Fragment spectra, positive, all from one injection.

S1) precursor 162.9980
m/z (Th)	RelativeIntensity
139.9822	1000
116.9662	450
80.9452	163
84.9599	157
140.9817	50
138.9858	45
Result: Likely inorganic or metal-containing ion. (p = 0.80). tR 1.9 min.

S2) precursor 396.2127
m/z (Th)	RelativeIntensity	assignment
187.1443	1000	C9H19N2O2+
229.1545	394	C11H21N2O3+
70.0655	389	C4H8N+
86.0965	300	C5H12N+
215.1390	169	C10H19N2O3+
84.0809	168	C5H10N+
101.0709	161	C4H9N2O+
136.0757	149	C8H10NO+
72.0812	134	C4H10N+
129.1020	61	C6H13N2O+
120.0809	60	C8H10N+
74.0603	49	C3H8NO+
110.0713	47	C5H8N3+
169.0975	45	C8H13N2O2+
84.0445	43	C4H6NO+
Result: Ion C19H30N3O6+, likely [M+H]+ of C19H29N3O6; structure open. Likely class: Polypeptides. (p = 0.97). tR 1.9 min.
Candidates for C19H29N3O6 [M+H]+, with the chance of each: Thr-Leu-Tyr, CC(C)CC(NC(=O)C(N)C(C)O)C(=O)NC(Cc1ccc(O)cc1)C(=O)O 27%; Thr-Ile-Tyr, CCC(C)C(NC(=O)C(N)C(C)O)C(=O)NC(Cc1ccc(O)cc1)C(=O)O 11%; other 62%

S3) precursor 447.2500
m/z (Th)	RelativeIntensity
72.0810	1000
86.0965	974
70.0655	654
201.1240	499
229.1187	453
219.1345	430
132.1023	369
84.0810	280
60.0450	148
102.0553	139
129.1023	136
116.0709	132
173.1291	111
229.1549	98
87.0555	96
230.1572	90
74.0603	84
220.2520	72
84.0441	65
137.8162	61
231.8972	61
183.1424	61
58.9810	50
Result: Small ions: 132.1023 C6H14NO2+, 129.1023 C6H13N2O+, 116.0709 C5H10NO2+, 102.0553 C4H8NO2+, 87.0555 C3H7N2O+, 86.0965 C5H12N+, 84.0810 C5H10N+, 84.0441 C4H6NO+, 74.0603 C3H8NO+, 72.0810 C4H10N+, 70.0655 C4H8N+, 60.0450 C2H6NO+. Often a marker: 86.0965 (leucine or isoleucine immonium), 84.0810 (lysine or pipecolate immonium), 70.0655 (proline immonium); isomers are possible. Candidate ion formulas, none certain: C24H35N2O6+ 0.19. tR 1.9 min.

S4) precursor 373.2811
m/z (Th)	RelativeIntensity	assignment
129.1022	1000	C6H13N2O+
84.0809	667	C5H10N+
373.2815	284	C18H37N4O4+ (precursor)
86.0965	251	C5H12N+
72.0811	240	C4H10N+
70.0654	123	C4H8N+
197.1648	89	C11H21N2O+
242.1866	82	C12H24N3O2+
101.1074	65	C5H13N2+
245.1864	47	C12H25N2O3+
157.0967	42	C7H13N2O2+
Result: Tentatively Lys-Ile-Leu, CCC(C)C(NC(=O)C(N)CCCCN)C(=O)NC(CC(C)C)C(=O)O or a related isomer (C18H36N4O4, [M+H]+). Likely class: Polypeptides. (p = 0.52). tR 2.0 min.

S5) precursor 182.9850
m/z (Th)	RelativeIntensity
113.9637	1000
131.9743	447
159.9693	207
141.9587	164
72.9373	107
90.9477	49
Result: Likely inorganic or metal-containing ion. (p = 0.80). tR 1.9 min.

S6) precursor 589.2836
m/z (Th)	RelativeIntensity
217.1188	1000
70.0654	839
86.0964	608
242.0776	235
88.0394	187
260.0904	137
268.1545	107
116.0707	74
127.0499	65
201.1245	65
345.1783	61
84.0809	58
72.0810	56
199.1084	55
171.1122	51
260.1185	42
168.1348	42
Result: Small ions: 127.0499 C5H7N2O2+, 116.0707 C5H10NO2+, 88.0394 C3H6NO2+, 86.0964 C5H12N+, 84.0809 C5H10N+, 72.0810 C4H10N+, 70.0654 C4H8N+. Often a marker: 86.0964 (leucine or isoleucine immonium), 70.0654 (proline immonium); isomers are possible. tR 1.9 min.

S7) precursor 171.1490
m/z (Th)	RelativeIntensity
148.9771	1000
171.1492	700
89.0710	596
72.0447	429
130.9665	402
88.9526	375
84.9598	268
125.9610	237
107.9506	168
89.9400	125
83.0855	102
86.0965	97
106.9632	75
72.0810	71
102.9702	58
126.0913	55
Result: Tentative composition C9H19N2O+. Some main peaks are unassigned, so the spectrum may be mixed. tR 1.8 min.

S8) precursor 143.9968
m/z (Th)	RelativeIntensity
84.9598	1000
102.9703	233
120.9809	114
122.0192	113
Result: Likely inorganic or metal-containing ion. (p = 0.80). tR 1.9 min.

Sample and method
Source: Homo sapiens
MS platform: Q Exactive
Preparation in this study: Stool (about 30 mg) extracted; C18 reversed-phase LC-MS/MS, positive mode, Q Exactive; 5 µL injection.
Material: feces
Method: C18 reversed-phase, positive mode, Q Exactive
Clinical group: inflammatory bowel disease
Study: SEED - Hyperbaric
Repository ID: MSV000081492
